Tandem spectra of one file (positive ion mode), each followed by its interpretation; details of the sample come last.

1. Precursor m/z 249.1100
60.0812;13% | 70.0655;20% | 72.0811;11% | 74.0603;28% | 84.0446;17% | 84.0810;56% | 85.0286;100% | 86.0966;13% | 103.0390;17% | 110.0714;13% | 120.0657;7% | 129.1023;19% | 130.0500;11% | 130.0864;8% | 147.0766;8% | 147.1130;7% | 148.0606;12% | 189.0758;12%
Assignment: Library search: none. No confident formula. By mass alone: 147.1130 C6H15N2O2+, 147.0766 C5H11N2O3+, 130.0864 C6H12NO2+, 130.0500 C5H8NO3+, 120.0657 C4H10NO3+, 110.0714 C5H8N3+, 103.0390 C4H7O3+, 86.0966 C5H12N+, 85.0286 C4H5O2+, 84.0810 C5H10N+, 84.0446 C4H6NO+, 74.0603 C3H8NO+, 72.0811 C4H10N+, 70.0655 C4H8N+, 60.0812 C3H10N+. RT = 0.3 min

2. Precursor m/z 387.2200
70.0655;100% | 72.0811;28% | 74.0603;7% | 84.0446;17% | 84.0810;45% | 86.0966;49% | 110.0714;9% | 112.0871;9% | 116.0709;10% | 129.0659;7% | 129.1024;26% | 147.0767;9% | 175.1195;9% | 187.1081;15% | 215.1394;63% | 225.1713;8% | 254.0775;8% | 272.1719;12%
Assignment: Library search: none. No confident formula. By mass alone: 147.0767 C5H11N2O3+, 129.0659 C5H9N2O2+, 116.0709 C5H10NO2+, 112.0871 C5H10N3+, 110.0714 C5H8N3+, 86.0966 C5H12N+, 84.0810 C5H10N+, 84.0446 C4H6NO+, 74.0603 C3H8NO+, 72.0811 C4H10N+, 70.0655 C4H8N+. RT = 0.6 min

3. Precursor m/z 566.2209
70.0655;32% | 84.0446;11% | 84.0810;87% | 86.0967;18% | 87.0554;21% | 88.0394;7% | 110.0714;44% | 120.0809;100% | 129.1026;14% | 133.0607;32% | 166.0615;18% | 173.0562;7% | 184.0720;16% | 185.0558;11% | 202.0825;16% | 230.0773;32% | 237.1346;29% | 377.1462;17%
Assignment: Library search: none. No confident formula. By mass alone: 173.0562 C6H9N2O4+, 120.0809 C8H10N+, 110.0714 C5H8N3+, 88.0394 C3H6NO2+, 87.0554 C3H7N2O+, 86.0967 C5H12N+, 84.0810 C5H10N+, 84.0446 C4H6NO+, 70.0655 C4H8N+. RT = 0.6 min

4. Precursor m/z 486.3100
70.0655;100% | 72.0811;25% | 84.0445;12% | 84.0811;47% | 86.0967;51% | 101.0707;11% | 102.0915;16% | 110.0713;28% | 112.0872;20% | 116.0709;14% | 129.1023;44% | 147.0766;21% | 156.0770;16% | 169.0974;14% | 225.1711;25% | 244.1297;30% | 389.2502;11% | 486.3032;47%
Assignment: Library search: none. No confident formula. By mass alone: 169.0974 C8H13N2O2+, 156.0770 C6H10N3O2+, 147.0766 C5H11N2O3+, 116.0709 C5H10NO2+, 112.0872 C5H10N3+, 110.0713 C5H8N3+, 102.0915 C5H12NO+, 101.0707 C4H9N2O+, 86.0967 C5H12N+, 84.0811 C5H10N+, 84.0445 C4H6NO+, 72.0811 C4H10N+, 70.0655 C4H8N+. RT = 0.7 min

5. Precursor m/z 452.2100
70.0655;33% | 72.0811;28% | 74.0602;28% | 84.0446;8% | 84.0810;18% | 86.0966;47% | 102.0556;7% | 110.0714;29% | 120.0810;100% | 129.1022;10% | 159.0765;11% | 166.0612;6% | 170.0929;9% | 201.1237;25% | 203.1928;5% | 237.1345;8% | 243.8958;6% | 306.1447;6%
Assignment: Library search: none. No confident formula. By mass alone: 159.0765 C6H11N2O3+, 120.0810 C8H10N+, 110.0714 C5H8N3+, 102.0556 C4H8NO2+, 86.0966 C5H12N+, 84.0810 C5H10N+, 84.0446 C4H6NO+, 74.0602 C3H8NO+, 72.0811 C4H10N+, 70.0655 C4H8N+. RT = 1.5 min

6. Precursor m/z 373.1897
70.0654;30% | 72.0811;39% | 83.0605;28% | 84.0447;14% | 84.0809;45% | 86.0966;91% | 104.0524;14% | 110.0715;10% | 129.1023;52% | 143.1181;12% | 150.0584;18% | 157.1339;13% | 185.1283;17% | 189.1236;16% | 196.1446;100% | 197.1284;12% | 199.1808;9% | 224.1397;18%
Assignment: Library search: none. No confident formula. By mass alone: 157.1339 C8H17N2O+, 143.1181 C7H15N2O+, 110.0715 C5H8N3+, 86.0966 C5H12N+, 84.0809 C5H10N+, 84.0447 C4H6NO+, 83.0605 C4H7N2+, 72.0811 C4H10N+, 70.0654 C4H8N+. RT = 1.7 min

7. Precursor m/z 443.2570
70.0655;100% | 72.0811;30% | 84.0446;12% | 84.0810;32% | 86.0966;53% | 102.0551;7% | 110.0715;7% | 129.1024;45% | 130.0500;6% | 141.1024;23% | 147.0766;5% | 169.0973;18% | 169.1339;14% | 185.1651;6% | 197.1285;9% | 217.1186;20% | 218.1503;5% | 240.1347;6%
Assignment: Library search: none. Formula candidates: C22H39N2O5S+ (score 0.27, explains 91%). By mass alone: 169.1339 C9H17N2O+, 169.0973 C8H13N2O2+, 147.0766 C5H11N2O3+, 141.1024 C7H13N2O+, 130.0500 C5H8NO3+, 110.0715 C5H8N3+, 102.0551 C4H8NO2+, 86.0966 C5H12N+, 84.0810 C5H10N+, 84.0446 C4H6NO+, 72.0811 C4H10N+, 70.0655 C4H8N+. RT = 2.2 min

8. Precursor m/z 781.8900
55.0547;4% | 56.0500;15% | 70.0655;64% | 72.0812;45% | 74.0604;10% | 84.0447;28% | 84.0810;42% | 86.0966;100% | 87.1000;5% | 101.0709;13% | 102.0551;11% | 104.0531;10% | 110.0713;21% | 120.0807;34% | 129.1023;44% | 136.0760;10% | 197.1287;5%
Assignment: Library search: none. No confident formula. By mass alone: 136.0760 C8H10NO+, 120.0807 C8H10N+, 110.0713 C5H8N3+, 102.0551 C4H8NO2+, 101.0709 C4H9N2O+, 86.0966 C5H12N+, 84.0810 C5H10N+, 84.0447 C4H6NO+, 74.0604 C3H8NO+, 72.0812 C4H10N+, 70.0655 C4H8N+, 56.0500 C3H6N+. RT = 3.9 min

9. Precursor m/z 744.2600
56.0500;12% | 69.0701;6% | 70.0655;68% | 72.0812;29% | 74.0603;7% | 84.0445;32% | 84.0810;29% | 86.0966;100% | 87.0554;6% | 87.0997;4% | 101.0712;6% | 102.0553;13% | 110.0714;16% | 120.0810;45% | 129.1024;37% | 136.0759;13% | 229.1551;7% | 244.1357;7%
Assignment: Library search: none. No confident formula. By mass alone: 136.0759 C8H10NO+, 120.0810 C8H10N+, 110.0714 C5H8N3+, 102.0553 C4H8NO2+, 101.0712 C4H9N2O+, 87.0554 C3H7N2O+, 86.0966 C5H12N+, 84.0810 C5H10N+, 84.0445 C4H6NO+, 74.0603 C3H8NO+, 72.0812 C4H10N+, 70.0655 C4H8N+, 69.0701 C5H9+, 56.0500 C3H6N+. RT = 4.1 min

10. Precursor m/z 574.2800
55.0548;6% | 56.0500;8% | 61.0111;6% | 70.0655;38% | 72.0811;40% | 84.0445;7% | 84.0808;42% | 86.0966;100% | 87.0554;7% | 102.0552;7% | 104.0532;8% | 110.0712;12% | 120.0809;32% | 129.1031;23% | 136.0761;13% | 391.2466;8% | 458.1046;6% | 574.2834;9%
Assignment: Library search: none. No confident formula. By mass alone: 136.0761 C8H10NO+, 120.0809 C8H10N+, 110.0712 C5H8N3+, 102.0552 C4H8NO2+, 87.0554 C3H7N2O+, 86.0966 C5H12N+, 84.0808 C5H10N+, 84.0445 C4H6NO+, 72.0811 C4H10N+, 70.0655 C4H8N+, 56.0500 C3H6N+, 55.0548 C4H7+. RT = 4.4 min

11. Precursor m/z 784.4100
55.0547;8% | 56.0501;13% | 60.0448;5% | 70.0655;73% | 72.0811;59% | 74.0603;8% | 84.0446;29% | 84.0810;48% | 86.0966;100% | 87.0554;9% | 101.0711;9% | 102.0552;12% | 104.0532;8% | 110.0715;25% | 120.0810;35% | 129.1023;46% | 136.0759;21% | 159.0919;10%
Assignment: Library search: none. No confident formula. By mass alone: 159.0919 C10H11N2+, 136.0759 C8H10NO+, 120.0810 C8H10N+, 110.0715 C5H8N3+, 102.0552 C4H8NO2+, 101.0711 C4H9N2O+, 87.0554 C3H7N2O+, 86.0966 C5H12N+, 84.0810 C5H10N+, 84.0446 C4H6NO+, 74.0603 C3H8NO+, 72.0811 C4H10N+, 70.0655 C4H8N+, 56.0501 C3H6N+, 55.0547 C4H7+. RT = 4.5 min

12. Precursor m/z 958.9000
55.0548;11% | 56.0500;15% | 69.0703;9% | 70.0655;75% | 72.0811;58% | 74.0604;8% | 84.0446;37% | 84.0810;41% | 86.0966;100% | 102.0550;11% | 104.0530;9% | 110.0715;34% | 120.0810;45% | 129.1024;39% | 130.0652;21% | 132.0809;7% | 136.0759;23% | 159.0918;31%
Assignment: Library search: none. No confident formula. By mass alone: 159.0918 C10H11N2+, 136.0759 C8H10NO+, 132.0809 C9H10N+, 130.0652 C9H8N+, 120.0810 C8H10N+, 110.0715 C5H8N3+, 102.0550 C4H8NO2+, 86.0966 C5H12N+, 84.0810 C5H10N+, 84.0446 C4H6NO+, 74.0604 C3H8NO+, 72.0811 C4H10N+, 70.0655 C4H8N+, 69.0703 C5H9+, 56.0500 C3H6N+, 55.0548 C4H7+. RT = 4.6 min

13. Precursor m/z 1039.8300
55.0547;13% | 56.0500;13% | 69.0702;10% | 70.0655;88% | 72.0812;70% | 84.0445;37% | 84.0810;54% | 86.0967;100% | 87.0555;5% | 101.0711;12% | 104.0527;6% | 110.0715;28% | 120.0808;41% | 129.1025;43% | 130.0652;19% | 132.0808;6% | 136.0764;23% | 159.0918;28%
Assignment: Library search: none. No confident formula. By mass alone: 159.0918 C10H11N2+, 136.0764 C8H10NO+, 132.0808 C9H10N+, 130.0652 C9H8N+, 120.0808 C8H10N+, 110.0715 C5H8N3+, 101.0711 C4H9N2O+, 87.0555 C3H7N2O+, 86.0967 C5H12N+, 84.0810 C5H10N+, 84.0445 C4H6NO+, 72.0812 C4H10N+, 70.0655 C4H8N+, 69.0702 C5H9+, 56.0500 C3H6N+, 55.0547 C4H7+. RT = 4.6 min

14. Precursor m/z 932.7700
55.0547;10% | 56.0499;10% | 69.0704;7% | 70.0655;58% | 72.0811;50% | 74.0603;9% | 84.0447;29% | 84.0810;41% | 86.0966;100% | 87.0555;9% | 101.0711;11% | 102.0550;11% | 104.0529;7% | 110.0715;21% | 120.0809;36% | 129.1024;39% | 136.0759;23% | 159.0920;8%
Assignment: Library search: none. No confident formula. By mass alone: 159.0920 C10H11N2+, 136.0759 C8H10NO+, 120.0809 C8H10N+, 110.0715 C5H8N3+, 102.0550 C4H8NO2+, 101.0711 C4H9N2O+, 87.0555 C3H7N2O+, 86.0966 C5H12N+, 84.0810 C5H10N+, 84.0447 C4H6NO+, 74.0603 C3H8NO+, 72.0811 C4H10N+, 70.0655 C4H8N+, 69.0704 C5H9+, 56.0499 C3H6N+, 55.0547 C4H7+. RT = 4.7 min

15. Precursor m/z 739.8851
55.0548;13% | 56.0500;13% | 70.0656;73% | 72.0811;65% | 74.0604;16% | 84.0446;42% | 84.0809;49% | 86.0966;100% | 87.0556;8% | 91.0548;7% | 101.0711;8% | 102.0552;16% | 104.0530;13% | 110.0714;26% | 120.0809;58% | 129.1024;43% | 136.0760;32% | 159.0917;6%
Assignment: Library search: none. No confident formula. By mass alone: 159.0917 C10H11N2+, 136.0760 C8H10NO+, 120.0809 C8H10N+, 110.0714 C5H8N3+, 102.0552 C4H8NO2+, 101.0711 C4H9N2O+, 91.0548 C7H7+, 87.0556 C3H7N2O+, 86.0966 C5H12N+, 84.0809 C5H10N+, 84.0446 C4H6NO+, 74.0604 C3H8NO+, 72.0811 C4H10N+, 70.0656 C4H8N+, 56.0500 C3H6N+, 55.0548 C4H7+. RT = 5.1 min

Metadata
Organism: Mus musculus
Acquired on: Q Exactive
Preparation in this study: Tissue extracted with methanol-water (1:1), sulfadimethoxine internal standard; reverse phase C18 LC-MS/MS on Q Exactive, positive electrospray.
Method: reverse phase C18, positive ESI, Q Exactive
Extract: methanol-water (1:1)
Dataset: ABX 3D Mouse Plates 1-16
Keywords: 3DMouse
